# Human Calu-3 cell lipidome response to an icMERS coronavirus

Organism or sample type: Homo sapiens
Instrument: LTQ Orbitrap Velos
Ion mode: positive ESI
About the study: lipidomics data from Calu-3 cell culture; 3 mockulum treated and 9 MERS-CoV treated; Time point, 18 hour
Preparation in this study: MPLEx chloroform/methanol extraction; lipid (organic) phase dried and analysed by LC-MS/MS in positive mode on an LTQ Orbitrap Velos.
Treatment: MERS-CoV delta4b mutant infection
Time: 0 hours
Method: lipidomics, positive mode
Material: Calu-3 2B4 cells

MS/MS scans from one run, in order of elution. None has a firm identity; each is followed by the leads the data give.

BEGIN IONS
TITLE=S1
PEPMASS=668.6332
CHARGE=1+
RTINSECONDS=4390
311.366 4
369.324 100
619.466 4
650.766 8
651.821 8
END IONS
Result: Ion formula probably C45H82NO2+. This scan alone may not settle the call. Some main peaks are unassigned, so the spectrum may be mixed.

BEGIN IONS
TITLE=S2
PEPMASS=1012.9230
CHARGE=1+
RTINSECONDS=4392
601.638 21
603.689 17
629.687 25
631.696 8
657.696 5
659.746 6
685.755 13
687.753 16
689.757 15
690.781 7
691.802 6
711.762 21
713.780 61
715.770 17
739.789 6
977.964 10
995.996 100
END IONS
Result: Ion formula probably C65H122NO6+.

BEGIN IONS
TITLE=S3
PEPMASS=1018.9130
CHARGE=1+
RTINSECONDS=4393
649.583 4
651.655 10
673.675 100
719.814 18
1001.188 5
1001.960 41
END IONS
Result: Ion formula probably C67H120NO5+. This scan alone may not settle the call.

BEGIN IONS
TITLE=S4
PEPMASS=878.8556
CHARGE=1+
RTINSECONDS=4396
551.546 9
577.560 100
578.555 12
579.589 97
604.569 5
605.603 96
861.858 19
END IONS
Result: Ion formula probably C56H112NO5+. This scan alone may not settle the call.

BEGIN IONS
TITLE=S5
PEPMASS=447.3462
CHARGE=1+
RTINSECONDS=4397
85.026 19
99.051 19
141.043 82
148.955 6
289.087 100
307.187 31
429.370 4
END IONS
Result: Ion formula probably C28H47O4+. This scan alone may not settle the call. Some main peaks are unassigned, so the spectrum may be mixed.

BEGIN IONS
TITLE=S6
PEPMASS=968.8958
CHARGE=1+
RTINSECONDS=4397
619.657 38
621.741 9
622.709 22
623.663 18
669.657 8
695.714 8
951.874 100 C63H115O5+ (NH3 lost)
END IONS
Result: Ion formula probably C63H118NO5+. This scan alone may not settle the call.

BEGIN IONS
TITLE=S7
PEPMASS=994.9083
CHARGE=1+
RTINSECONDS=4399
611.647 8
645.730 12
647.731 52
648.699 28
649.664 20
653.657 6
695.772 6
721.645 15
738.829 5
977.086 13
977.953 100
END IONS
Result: Ion formula probably C65H118NO5+. The selected precursor is its M+2 isotope peak.

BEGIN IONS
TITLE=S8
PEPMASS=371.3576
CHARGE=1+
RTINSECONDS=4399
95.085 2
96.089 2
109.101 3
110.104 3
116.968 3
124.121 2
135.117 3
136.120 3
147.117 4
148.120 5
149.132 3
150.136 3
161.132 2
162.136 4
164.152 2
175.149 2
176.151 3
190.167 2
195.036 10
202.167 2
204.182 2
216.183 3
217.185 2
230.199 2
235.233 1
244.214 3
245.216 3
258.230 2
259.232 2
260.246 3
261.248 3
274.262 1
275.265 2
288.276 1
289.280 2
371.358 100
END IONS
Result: Small ions: 161.132 C12H17+, 147.117 C11H15+, 135.117 C10H15+, 109.101 C8H13+, 95.085 C7H11+. No formula scored well. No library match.

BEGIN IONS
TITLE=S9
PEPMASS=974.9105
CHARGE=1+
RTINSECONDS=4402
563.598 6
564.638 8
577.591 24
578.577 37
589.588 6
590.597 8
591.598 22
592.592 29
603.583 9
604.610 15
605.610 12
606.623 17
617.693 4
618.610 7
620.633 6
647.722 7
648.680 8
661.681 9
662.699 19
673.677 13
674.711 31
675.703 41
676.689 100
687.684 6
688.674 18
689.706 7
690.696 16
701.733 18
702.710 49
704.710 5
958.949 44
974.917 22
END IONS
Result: Ion formula probably C62H120NO6+.

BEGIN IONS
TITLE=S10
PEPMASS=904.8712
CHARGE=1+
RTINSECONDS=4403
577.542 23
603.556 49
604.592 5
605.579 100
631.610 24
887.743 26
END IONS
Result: Ion formula probably C58H114NO5+. This scan alone may not settle the call.

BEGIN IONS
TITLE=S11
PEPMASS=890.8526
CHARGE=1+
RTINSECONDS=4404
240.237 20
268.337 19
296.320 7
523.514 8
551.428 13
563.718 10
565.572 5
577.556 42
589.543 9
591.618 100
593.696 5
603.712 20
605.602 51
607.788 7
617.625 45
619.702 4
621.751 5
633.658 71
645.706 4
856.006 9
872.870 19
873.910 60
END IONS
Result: Ion formula probably C57H112NO5+.

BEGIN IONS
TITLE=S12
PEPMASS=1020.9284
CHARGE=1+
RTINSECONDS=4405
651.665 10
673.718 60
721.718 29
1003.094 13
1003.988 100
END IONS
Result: Ion formula probably C67H122NO5+. This scan alone may not settle the call.

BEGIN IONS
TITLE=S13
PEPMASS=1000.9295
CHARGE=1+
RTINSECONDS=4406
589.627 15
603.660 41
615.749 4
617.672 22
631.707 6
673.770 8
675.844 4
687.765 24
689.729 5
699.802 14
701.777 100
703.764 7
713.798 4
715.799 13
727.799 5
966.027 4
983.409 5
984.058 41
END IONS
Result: Ion formula probably C64H122NO6+. This scan alone may not settle the call.

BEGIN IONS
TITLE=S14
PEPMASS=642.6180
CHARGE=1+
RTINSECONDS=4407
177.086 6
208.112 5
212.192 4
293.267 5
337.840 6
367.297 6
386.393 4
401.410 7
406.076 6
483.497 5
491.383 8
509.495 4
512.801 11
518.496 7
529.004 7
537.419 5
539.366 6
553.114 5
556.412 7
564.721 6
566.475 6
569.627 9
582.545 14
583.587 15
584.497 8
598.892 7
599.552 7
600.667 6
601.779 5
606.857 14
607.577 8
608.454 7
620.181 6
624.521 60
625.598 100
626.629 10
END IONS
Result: Ion formula probably C43H80NO2+.

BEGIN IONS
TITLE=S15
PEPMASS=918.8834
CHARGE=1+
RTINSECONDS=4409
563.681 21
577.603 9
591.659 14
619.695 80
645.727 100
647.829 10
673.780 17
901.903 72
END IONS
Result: Ion formula probably C59H116NO5+. This scan alone may not settle the call.

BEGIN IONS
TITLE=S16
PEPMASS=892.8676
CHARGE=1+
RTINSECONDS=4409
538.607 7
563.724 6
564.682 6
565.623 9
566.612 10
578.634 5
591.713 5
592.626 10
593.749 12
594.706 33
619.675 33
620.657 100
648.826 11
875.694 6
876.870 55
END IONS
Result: Ion formula probably C57H114NO5+.
